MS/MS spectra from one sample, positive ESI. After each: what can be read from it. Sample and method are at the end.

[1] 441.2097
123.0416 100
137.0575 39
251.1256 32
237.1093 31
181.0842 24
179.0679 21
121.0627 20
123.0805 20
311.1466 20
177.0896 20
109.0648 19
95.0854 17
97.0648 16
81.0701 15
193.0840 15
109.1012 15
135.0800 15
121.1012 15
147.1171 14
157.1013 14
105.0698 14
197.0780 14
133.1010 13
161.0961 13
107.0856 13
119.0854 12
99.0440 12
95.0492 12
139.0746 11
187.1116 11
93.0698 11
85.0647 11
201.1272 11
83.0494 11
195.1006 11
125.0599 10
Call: Fragments: 137.0575 C6H10NaO2+, 123.0416 C5H8NaO2+. Ion C20H34NaO9+, likely [M+Na]+ of C20H34O9; structure open. Estimated probability 0.77. tR 595 s.

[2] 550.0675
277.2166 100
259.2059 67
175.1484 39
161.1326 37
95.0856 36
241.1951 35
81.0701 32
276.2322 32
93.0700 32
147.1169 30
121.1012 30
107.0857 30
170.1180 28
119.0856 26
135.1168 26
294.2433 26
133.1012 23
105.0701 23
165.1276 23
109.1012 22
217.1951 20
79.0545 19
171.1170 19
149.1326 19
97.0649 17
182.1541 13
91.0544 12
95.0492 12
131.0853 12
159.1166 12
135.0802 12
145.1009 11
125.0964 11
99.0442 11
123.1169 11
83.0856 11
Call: Low-mass fragments fit 170.1180 C9H16NO2+, 161.1326 C12H17+, 147.1169 C11H15+, 121.1012 C9H13+, 107.0857 C8H11+, 95.0856 C7H11+, 93.0700 C7H9+, 81.0701 C6H9+. tR 598 s.

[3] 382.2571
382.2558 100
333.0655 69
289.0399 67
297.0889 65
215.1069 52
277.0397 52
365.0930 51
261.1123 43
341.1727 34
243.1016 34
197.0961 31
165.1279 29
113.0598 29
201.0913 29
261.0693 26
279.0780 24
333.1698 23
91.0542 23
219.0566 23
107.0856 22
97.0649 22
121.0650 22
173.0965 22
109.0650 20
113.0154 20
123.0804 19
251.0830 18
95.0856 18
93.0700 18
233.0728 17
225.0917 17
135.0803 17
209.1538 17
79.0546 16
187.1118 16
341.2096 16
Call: Ion formula C19H37NNaO5+; adduct and structure open. This ion alone may not settle the call. Some main peaks are unassigned, so the spectrum may be mixed. tR 598 s.

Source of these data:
Source given for the study: environmental samples
MS platform: Q Exactive
Preparation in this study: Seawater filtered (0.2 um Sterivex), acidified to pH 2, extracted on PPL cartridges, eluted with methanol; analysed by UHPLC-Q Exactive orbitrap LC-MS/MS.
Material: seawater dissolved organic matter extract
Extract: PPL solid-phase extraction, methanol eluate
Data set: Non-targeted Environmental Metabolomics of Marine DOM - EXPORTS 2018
